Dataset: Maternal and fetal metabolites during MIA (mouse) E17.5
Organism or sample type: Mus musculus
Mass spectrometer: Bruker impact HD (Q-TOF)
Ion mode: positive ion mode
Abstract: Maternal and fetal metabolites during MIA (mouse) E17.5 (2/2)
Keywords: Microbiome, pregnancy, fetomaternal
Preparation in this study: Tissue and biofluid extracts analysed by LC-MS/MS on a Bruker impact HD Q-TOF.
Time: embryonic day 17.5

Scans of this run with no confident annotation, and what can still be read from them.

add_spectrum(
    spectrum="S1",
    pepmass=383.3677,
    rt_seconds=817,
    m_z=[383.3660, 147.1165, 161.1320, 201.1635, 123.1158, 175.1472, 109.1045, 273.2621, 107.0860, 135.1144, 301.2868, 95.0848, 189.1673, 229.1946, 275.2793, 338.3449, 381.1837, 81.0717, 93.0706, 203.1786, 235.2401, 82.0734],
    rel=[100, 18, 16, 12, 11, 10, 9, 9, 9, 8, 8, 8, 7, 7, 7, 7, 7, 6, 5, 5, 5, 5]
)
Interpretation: Tentative composition C28H47+.

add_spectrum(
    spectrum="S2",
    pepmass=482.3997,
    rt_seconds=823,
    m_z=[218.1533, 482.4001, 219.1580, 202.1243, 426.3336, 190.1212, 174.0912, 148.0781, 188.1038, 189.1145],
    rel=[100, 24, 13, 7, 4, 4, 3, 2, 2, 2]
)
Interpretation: Ranked ion formulas (unconfirmed): C32H52NO2+ (score 0.27, explains 36%).

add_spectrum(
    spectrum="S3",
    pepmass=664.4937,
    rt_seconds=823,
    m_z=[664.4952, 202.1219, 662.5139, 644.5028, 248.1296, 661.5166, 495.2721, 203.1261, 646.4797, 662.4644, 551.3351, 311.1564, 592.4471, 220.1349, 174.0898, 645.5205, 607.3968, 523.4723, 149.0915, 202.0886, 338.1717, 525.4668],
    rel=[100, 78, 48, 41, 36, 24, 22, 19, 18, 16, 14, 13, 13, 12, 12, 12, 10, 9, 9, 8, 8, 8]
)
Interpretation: Fragments with one fitting formula: 149.0915 C5H13N2O3+.

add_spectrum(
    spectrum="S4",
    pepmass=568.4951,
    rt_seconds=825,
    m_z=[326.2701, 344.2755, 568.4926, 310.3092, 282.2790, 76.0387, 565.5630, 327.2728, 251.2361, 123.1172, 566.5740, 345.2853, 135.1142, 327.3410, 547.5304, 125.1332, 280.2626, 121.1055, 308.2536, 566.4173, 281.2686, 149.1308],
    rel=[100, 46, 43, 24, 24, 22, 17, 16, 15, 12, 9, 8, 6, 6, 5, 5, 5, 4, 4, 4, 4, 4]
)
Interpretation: Tentative composition C34H66NO5+. A better scan would help confirm this.

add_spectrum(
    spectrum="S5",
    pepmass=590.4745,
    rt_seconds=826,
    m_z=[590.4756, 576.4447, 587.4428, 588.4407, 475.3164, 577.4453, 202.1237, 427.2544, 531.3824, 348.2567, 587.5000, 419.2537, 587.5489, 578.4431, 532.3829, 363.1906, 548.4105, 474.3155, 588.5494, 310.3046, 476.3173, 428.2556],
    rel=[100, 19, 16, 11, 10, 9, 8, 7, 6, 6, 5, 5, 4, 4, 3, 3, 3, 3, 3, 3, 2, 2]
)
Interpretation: Composition C34H65NNaO5+; not identified further. Another ion of the same compound would help confirm this.

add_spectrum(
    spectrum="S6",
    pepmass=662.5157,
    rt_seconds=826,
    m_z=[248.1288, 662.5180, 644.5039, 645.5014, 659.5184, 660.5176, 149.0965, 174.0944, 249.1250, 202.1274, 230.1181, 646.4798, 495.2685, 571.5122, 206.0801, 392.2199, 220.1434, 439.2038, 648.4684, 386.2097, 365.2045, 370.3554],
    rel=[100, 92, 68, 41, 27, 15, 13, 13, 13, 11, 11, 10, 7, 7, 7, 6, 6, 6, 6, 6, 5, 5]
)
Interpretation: Precursor loses H2O to 644.5039. Fragments with one fitting formula: 149.0965 C10H13O+.

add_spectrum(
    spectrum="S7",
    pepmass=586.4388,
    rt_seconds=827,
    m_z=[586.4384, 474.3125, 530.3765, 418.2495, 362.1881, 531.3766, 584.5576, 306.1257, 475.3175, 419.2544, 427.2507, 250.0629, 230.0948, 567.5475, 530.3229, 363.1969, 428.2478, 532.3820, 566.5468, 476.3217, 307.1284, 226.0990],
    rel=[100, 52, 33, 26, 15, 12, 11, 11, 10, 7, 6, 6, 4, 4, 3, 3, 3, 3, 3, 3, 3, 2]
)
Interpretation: C36H61NO3P+; most likely C36H60NO3P as [M+H]+. No structure assigned. (p = 0.80).
Fragment ions: 586.4384 C36H61NO3P+ precursor; 530.3765 C32H53NO3P+ loss of C4H8; 474.3125 C28H45NO3P+; 418.2495 C24H37NO3P+; 362.1881 C20H29NO3P+; 306.1257 C16H21NO3P+; 250.0629 C12H13NO3P+; 230.0948 C10H17NO3P+
Structure candidates for C36H60NO3P [M+H]+, most likely first: CCCCN(CCCC)P(=O)(Oc1ccc(C(C)(C)C)cc1C(C)(C)C)Oc1ccc(C(C)(C)C)cc1C(C)(C)C (in silico), p=0.11; CC(C)(C)c1cc(C(C)(C)C)c(OP(N)(=O)Oc2c(C(C)(C)C)cc(C(C)(C)C)cc2C(C)(C)C)c(C(C)(C)C)c1 (in silico), p=0.03; none of these, p=0.86

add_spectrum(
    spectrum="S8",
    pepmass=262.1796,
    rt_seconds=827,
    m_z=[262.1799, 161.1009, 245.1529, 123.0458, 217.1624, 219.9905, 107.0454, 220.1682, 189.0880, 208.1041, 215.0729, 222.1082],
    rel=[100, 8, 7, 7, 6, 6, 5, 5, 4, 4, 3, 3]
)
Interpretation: Tentative composition C16H24NO2+.

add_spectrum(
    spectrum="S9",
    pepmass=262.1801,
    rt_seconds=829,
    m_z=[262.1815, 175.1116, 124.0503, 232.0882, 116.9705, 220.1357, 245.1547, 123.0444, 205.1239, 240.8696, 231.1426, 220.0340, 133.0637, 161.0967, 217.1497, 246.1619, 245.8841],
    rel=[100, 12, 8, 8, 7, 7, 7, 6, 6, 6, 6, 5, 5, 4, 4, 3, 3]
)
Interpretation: Composition C16H24NO2+; not identified further.

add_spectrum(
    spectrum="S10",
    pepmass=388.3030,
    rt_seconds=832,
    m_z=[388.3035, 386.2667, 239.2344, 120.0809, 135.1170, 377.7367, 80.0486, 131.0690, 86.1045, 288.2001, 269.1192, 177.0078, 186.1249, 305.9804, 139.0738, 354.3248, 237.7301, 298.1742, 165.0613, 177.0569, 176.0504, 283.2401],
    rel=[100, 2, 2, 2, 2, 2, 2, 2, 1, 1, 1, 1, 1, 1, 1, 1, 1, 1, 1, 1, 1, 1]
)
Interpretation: Fragments with one fitting formula: 135.1170 C10H15+, 120.0809 C8H10N+. Possible markers: 120.0809 (phenylalanine immonium).

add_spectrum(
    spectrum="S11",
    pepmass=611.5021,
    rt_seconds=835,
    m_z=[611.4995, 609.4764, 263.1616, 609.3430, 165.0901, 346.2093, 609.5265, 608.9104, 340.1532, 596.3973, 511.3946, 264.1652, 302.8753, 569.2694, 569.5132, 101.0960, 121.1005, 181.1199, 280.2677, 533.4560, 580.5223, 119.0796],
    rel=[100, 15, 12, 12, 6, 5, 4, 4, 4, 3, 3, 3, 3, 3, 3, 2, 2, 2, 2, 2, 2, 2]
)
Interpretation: Precursor loses C6H6 to 533.4560. Fragments with one fitting formula: 121.1005 C9H13+, 101.0960 C6H13O+.

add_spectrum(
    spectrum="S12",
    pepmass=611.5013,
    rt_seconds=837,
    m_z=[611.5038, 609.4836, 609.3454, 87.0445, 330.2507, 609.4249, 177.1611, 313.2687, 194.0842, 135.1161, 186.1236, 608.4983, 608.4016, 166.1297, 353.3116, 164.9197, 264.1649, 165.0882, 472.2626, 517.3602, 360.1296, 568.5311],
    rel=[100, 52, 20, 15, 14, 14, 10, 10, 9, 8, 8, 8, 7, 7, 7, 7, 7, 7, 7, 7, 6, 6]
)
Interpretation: Tentative composition C38H68NaO4+.

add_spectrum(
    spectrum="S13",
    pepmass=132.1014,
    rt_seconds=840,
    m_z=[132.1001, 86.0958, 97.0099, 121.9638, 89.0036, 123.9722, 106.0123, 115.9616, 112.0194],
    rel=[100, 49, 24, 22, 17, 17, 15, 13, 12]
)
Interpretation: Precursor loses CH2O2 to 86.0958. Fragments with one fitting formula: 86.0958 C5H12N+. Possible markers: 86.0958 (leucine or isoleucine immonium).

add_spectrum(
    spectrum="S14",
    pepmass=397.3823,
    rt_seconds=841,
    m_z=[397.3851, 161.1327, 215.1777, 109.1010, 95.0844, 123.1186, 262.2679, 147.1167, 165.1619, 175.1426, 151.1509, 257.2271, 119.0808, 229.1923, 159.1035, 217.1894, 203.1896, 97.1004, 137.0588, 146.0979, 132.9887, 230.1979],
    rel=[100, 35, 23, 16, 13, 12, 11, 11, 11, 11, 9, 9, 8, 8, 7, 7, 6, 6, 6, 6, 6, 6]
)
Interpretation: Fragments with one fitting formula: 161.1327 C12H17+, 147.1167 C11H15+, 109.1010 C8H13+.

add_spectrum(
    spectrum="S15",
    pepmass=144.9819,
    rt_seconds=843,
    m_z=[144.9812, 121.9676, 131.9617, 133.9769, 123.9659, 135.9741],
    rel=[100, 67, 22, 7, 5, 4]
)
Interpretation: Likely inorganic or metal-containing ion. (p = 0.80)
